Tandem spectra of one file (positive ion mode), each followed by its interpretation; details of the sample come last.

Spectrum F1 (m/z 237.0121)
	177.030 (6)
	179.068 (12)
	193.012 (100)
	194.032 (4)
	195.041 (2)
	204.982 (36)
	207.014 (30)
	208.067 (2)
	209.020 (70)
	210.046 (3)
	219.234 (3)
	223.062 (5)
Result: Likely inorganic or metal-containing ion. A better scan would help confirm this. Estimated probability 0.78. Eluted at 13.1 min.

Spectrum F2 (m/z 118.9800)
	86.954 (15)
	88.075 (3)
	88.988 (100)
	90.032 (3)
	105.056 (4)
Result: Likely inorganic or metal-containing ion. A better scan would help confirm this. Estimated probability 0.78. Eluted at 13.2 min.

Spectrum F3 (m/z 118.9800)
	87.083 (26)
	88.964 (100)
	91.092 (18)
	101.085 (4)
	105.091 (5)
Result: Likely inorganic or metal-containing ion. A better scan would help confirm this. Estimated probability 0.78. Eluted at 13.1 min.

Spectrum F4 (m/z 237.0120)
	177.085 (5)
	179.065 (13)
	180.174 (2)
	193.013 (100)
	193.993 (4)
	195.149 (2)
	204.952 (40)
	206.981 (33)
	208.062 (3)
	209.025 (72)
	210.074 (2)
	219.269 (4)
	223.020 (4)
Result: Likely inorganic or metal-containing ion. A better scan would help confirm this. Estimated probability 0.77. Eluted at 13.2 min.

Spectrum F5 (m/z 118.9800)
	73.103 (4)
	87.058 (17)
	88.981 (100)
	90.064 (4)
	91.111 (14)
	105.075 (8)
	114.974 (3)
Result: Likely inorganic or metal-containing ion. Estimated probability 0.80. Eluted at 13.1 min.

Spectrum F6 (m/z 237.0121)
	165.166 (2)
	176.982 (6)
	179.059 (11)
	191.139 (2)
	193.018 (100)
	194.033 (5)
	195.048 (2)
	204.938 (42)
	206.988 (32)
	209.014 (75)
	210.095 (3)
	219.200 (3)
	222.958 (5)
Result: Likely inorganic or metal-containing ion. A better scan would help confirm this. Estimated probability 0.78. Eluted at 13.2 min.

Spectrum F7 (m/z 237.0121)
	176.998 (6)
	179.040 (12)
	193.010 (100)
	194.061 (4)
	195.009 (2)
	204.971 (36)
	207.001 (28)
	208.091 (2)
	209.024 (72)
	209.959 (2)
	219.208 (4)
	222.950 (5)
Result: Likely inorganic or metal-containing ion. A better scan would help confirm this. Estimated probability 0.78. Eluted at 13.1 min.

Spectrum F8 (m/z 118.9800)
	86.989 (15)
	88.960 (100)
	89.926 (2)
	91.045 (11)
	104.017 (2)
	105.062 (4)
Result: Likely inorganic or metal-containing ion. A better scan would help confirm this. Estimated probability 0.78. Eluted at 13.1 min.

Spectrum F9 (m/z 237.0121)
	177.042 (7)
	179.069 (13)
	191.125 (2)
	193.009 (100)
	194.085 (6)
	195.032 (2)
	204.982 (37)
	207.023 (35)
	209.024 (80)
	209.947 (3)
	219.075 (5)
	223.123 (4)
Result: Likely inorganic or metal-containing ion. A better scan would help confirm this. Estimated probability 0.78. Eluted at 13.1 min.

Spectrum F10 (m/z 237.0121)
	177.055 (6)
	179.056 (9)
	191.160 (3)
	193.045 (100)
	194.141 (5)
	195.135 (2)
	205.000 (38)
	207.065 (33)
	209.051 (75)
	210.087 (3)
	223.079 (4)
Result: Likely inorganic or metal-containing ion. A better scan would help confirm this. Estimated probability 0.78. Eluted at 13.0 min.

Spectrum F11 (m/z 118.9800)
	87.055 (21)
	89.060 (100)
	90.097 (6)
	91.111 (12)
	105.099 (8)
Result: Likely inorganic or metal-containing ion. A better scan would help confirm this. Estimated probability 0.78. Eluted at 12.3 min.

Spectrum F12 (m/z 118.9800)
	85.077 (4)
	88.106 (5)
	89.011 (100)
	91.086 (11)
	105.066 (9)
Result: Likely inorganic or metal-containing ion. A better scan would help confirm this. Estimated probability 0.78. Eluted at 13.0 min.

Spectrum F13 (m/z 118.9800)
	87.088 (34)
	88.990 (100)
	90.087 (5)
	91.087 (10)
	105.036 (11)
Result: Likely inorganic or metal-containing ion. A better scan would help confirm this. Estimated probability 0.78. Eluted at 12.5 min.

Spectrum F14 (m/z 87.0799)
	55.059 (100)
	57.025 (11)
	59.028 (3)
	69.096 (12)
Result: The ion is C5H11O+. A better scan would help confirm this. Some main peaks are unassigned, so the spectrum may be mixed. Eluted at 12.1 min.

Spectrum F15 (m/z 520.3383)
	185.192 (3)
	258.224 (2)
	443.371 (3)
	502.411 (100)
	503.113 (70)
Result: Tentative composition C26H51NO7P+. A better scan would help confirm this. Some main peaks are unassigned, so the spectrum may be mixed. Eluted at 12.2 min.

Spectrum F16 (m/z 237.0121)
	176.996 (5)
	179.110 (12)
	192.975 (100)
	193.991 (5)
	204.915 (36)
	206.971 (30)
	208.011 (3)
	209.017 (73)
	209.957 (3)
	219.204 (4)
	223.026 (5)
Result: Likely inorganic or metal-containing ion. A better scan would help confirm this. Estimated probability 0.78. Eluted at 13.1 min.

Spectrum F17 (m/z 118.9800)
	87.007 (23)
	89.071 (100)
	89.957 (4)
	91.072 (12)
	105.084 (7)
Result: Likely inorganic or metal-containing ion. A better scan would help confirm this. Estimated probability 0.78. Eluted at 13.0 min.

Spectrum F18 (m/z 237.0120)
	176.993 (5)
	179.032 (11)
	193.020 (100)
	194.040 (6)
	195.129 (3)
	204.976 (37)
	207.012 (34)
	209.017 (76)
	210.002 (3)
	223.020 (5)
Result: Likely inorganic or metal-containing ion. A better scan would help confirm this. Estimated probability 0.78. Eluted at 13.1 min.

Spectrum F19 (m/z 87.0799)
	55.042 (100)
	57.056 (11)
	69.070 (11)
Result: Tentative composition C5H11O+. Some main peaks are unassigned, so the spectrum may be mixed. Eluted at 12.2 min.

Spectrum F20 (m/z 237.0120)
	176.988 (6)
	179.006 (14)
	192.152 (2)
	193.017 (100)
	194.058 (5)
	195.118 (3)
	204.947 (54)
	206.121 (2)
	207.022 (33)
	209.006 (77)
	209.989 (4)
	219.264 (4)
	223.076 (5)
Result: Likely inorganic or metal-containing ion. A better scan would help confirm this. Estimated probability 0.75. Eluted at 13.2 min.

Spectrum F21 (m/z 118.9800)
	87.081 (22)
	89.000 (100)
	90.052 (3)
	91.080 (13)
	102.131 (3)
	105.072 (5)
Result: Likely inorganic or metal-containing ion. A better scan would help confirm this. Estimated probability 0.78. Eluted at 13.2 min.

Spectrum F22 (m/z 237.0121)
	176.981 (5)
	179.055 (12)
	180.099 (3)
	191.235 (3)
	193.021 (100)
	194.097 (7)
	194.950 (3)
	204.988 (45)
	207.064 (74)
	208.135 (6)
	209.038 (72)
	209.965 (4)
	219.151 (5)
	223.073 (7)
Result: Likely inorganic or metal-containing ion. A better scan would help confirm this. Estimated probability 0.71. Eluted at 12.1 min.

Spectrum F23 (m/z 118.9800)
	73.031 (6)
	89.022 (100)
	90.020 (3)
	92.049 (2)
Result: Likely inorganic or metal-containing ion. A better scan would help confirm this. Estimated probability 0.78. Eluted at 12.2 min.

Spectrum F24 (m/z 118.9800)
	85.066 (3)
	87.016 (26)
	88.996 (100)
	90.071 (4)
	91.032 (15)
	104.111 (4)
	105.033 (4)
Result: Likely inorganic or metal-containing ion. A better scan would help confirm this. Estimated probability 0.78. Eluted at 12.8 min.

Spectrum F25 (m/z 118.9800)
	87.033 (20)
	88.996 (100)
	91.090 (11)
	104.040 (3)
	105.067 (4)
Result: Likely inorganic or metal-containing ion. A better scan would help confirm this. Estimated probability 0.78. Eluted at 12.8 min.

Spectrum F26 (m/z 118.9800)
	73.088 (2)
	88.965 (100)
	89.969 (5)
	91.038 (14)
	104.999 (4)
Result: Likely inorganic or metal-containing ion. A better scan would help confirm this. Estimated probability 0.78. Eluted at 12.8 min.

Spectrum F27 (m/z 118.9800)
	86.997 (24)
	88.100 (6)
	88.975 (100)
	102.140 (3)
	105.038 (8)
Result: Likely inorganic or metal-containing ion. A better scan would help confirm this. Estimated probability 0.78. Eluted at 12.1 min.

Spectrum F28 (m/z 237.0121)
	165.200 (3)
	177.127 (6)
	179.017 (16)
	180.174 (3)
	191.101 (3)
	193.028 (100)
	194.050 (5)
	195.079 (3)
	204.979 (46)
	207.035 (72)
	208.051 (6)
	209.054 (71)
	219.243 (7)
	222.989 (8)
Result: Likely inorganic or metal-containing ion. A better scan would help confirm this. Estimated probability 0.75. Eluted at 12.1 min.

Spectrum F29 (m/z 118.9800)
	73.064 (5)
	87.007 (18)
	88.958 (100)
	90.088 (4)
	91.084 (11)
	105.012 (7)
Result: Likely inorganic or metal-containing ion. A better scan would help confirm this. Estimated probability 0.78. Eluted at 12.9 min.

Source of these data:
Organism or sample type: Homo sapiens
Instrument: LTQ Orbitrap Velos (Thermo Scientific)
Material: maternal plasma
Title: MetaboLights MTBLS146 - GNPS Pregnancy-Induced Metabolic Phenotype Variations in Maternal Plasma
